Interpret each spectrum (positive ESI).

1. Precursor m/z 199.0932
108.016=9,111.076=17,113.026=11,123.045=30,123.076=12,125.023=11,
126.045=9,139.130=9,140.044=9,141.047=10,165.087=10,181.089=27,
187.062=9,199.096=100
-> Unassigned. RT = 39 s

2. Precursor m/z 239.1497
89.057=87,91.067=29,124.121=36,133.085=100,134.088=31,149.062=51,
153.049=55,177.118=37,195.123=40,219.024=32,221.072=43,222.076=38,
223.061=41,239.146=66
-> Ion formula C10H23O6+; adduct and structure open. A better scan would help confirm this. RT = 38 s

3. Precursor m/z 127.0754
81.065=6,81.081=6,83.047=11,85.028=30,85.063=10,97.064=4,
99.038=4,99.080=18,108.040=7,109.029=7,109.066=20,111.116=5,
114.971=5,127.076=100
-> Ion formula C7H11O2+; adduct and structure open. A better scan would help confirm this. RT = 35 s
